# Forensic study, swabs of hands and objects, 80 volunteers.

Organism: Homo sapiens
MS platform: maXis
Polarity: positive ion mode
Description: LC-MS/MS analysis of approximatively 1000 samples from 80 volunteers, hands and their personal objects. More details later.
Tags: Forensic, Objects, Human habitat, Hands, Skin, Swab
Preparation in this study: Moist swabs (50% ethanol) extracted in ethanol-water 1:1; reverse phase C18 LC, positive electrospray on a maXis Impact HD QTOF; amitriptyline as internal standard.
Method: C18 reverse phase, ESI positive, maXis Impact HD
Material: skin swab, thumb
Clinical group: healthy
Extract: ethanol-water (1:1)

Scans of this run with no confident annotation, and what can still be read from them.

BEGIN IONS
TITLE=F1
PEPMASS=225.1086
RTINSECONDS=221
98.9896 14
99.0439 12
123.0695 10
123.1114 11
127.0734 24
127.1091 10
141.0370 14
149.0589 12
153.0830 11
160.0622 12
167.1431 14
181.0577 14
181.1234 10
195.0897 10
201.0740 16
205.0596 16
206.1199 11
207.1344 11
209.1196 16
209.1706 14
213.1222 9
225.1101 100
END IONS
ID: Best ion formula, uncertain: C10H18NaO4+. This ion alone may not settle the call. Much of the strong signal is not assigned to this ion.

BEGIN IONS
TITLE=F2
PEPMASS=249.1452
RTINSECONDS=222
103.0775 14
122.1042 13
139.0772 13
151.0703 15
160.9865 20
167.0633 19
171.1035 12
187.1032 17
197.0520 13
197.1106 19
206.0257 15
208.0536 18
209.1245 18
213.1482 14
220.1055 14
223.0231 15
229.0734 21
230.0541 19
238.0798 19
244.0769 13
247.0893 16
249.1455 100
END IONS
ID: Best ion formula, uncertain: C13H22NaO3+. This scan alone may not settle the call. Much of the strong signal is not assigned to this ion.

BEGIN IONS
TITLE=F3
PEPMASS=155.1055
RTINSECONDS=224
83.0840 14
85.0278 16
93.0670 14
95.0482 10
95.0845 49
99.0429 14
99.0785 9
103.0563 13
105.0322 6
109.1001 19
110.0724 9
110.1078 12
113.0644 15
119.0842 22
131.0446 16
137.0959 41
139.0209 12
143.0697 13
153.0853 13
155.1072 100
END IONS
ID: Main product ions: 137.0959 C9H13O+, 119.0842 C9H11+, 109.1001 C8H13+, 95.0845 C7H11+. C9H15O2+; most likely C9H14O2 as [M+H]+. No structure assigned.
Ranked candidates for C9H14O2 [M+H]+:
Octahydrocoumarin, trans-(-)-, O=C1CCC2CCCCC2O1 (0.11)
5-pentyl-3H-furan-2-one, CCCCCC1=CCC(=O)O1 (0.08)
6-ethenyl-5,6-dimethyloxan-2-one, C=CC1(C)OC(=O)CCC1C (0.06)
Godecke, O=C1CC2(CCCCC2)CO1 (0.03)
something else (0.72)

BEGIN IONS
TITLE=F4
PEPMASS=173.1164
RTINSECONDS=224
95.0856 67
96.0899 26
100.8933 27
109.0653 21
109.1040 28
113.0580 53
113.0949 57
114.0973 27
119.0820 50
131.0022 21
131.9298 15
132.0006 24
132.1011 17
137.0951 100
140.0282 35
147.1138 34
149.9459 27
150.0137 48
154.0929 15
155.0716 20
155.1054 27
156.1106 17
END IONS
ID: Main product ions: 137.0951 C9H13O+, 113.0949 C7H13O+, 95.0856 C7H11+. C9H17O3+; most likely C9H16O3 as [M+H]+. No structure assigned.

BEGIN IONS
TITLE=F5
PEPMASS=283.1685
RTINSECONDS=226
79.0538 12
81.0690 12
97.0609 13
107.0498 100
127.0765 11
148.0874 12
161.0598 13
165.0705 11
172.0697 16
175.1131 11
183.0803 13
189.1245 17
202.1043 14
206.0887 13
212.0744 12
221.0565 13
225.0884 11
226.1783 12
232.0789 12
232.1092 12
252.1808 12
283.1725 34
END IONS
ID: Fragment formulas: 161.0598 C10H9O2+, 107.0498 C7H7O+. Best ion formula, uncertain: C19H23O2+.

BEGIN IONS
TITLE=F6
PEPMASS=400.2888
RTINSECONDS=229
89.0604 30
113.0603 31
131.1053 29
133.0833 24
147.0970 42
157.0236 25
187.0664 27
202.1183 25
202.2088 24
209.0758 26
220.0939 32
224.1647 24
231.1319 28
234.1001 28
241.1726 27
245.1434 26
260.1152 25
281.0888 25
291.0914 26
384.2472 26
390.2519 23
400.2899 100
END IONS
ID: Best ion formula, uncertain: C18H42NO8+. This spectrum alone may not be enough to confirm it. Much of the strong signal is not assigned to this ion.

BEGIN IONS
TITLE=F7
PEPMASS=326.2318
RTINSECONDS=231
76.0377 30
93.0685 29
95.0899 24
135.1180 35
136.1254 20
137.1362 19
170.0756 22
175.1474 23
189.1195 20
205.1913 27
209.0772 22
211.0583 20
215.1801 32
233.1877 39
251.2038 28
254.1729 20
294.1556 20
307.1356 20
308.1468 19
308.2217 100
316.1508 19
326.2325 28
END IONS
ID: Fragments: 308.2217 C18H30NO3+, 254.1729 C14H24NO3+, 233.1877 C16H25O+, 215.1801 C16H23+, 175.1474 C13H19+, 93.0685 C7H9+. Ion formula C18H32NO4+; adduct and structure open. Much of the strong signal is not assigned to this ion.

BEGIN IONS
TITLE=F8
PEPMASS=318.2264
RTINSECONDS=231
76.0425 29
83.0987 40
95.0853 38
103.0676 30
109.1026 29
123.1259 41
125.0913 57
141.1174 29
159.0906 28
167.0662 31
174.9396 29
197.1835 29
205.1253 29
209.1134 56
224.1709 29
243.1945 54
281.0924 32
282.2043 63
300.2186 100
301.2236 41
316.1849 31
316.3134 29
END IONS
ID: Assigned ions: 282.2043 C16H28NO3+, 243.1945 C14H27O3+. Best ion formula, uncertain: C16H32NO5+. Much of the strong signal is not assigned to this ion.

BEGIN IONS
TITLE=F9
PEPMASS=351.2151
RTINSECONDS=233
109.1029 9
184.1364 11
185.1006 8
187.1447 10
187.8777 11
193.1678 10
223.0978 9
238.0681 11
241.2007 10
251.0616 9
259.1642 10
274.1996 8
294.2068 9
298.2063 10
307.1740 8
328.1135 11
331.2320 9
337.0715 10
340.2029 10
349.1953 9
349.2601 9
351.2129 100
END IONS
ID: Best ion formula, uncertain: C20H31O5+.

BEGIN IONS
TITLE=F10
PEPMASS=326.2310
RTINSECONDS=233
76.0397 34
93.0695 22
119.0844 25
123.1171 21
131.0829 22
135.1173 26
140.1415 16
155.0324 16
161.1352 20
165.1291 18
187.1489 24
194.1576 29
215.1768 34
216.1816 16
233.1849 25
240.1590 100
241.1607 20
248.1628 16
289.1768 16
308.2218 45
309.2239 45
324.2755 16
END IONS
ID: Fragments: 308.2218 C18H30NO3+, 240.1590 C13H22NO3+, 76.0397 C2H6NO2+. Ion formula C18H32NO4+; adduct and structure open.

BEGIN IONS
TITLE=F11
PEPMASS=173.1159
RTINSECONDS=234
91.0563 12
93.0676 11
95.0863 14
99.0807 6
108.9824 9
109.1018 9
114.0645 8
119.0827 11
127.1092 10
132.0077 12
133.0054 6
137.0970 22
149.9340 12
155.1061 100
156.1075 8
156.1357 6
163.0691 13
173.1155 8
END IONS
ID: C9H17O3+; most likely C9H16O3 as [M+H]+. No structure assigned. This scan alone may not settle the call.
Ranked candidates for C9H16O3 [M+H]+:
Hexacyclonate, O=C(O)CC1(CO)CCCCC1 (0.20)
6-(2-hydroxybutyl)oxan-2-one, CCC(O)CC1CCCC(=O)O1 (0.07)
FA 9:1+1O, O=CCCCCCCCC(=O)O (0.07)
8-oxo-nonanoic acid, CC(=O)CCCCCCC(=O)O (0.06)
something else (0.60)

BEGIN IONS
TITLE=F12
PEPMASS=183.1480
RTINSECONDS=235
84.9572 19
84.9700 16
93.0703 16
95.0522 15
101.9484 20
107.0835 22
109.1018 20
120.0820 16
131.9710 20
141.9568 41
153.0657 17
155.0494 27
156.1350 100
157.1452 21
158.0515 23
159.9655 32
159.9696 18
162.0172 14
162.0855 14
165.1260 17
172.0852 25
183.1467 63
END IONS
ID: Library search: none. Formula: undetermined. Fragments with one fitting formula: 109.1018 C8H13+, 93.0703 C7H9+.

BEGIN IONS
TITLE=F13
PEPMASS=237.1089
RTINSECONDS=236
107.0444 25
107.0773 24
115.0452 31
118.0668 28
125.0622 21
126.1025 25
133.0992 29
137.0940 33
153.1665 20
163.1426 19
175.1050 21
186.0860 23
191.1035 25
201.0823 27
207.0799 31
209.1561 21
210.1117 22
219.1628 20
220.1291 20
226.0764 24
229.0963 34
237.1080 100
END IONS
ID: Best ion formula, uncertain: C11H18NaO4+. This ion alone may not settle the call. Much of the strong signal is not assigned to this ion.

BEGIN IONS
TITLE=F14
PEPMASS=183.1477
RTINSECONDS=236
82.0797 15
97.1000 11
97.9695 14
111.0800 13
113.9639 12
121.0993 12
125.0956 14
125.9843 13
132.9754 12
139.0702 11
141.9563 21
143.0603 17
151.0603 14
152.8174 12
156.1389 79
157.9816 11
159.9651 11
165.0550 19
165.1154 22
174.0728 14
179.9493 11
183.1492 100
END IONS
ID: Best ion formula, uncertain: C10H19N2O+. This scan alone may not settle the call.

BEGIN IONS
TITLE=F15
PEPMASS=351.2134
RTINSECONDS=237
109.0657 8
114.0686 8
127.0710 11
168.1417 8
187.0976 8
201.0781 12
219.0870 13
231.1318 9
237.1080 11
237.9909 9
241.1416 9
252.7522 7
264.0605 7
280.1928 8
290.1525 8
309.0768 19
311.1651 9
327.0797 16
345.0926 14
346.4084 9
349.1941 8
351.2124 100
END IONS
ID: Best ion formula, uncertain: C18H32NaO5+. This ion alone may not settle the call.

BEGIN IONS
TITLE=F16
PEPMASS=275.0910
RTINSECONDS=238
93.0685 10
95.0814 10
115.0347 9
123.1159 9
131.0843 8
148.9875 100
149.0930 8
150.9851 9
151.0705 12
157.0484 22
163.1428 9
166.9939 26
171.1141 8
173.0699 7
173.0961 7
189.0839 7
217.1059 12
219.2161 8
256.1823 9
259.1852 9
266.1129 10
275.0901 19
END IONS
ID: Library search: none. Formula: undetermined.

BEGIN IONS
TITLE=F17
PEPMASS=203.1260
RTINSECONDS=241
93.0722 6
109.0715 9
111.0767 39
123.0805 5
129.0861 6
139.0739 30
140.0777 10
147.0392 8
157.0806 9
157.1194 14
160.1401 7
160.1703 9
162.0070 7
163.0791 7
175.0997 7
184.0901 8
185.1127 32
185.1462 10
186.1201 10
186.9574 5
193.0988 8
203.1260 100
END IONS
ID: Ion formula C10H19O4+; adduct and structure open. This scan alone may not settle the call.

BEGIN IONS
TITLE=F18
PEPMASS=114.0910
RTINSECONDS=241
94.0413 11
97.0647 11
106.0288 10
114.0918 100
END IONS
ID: Ion formula C6H12NO+; adduct and structure open.

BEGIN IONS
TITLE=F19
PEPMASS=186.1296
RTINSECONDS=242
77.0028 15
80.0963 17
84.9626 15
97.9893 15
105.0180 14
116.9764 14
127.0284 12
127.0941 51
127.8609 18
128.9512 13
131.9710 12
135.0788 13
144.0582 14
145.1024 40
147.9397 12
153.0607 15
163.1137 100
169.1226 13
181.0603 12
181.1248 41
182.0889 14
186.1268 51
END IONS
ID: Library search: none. Formula: undetermined.

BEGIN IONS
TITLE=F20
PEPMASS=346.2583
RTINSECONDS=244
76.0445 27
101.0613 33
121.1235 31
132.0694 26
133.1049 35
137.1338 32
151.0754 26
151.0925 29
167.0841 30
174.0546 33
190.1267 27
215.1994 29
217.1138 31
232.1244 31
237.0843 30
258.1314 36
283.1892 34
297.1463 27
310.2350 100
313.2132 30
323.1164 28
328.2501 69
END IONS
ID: Peaks explained: 310.2350 C18H32NO3+, 283.1892 C16H27O4+, 167.0841 C13H11+. Best ion formula, uncertain: C18H36NO5+. Much of the strong signal is not assigned to this ion.

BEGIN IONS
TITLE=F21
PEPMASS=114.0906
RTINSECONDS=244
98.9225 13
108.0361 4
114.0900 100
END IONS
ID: Ion formula C6H12NO+; adduct and structure open. This scan alone may not settle the call.

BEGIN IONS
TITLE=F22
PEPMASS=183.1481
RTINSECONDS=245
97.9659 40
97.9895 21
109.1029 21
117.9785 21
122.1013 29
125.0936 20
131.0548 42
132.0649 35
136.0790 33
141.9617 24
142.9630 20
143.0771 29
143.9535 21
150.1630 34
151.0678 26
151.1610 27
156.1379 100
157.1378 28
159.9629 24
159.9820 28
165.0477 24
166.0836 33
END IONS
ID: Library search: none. Formula: undetermined. Neutral losses: HCN to 156.1379.
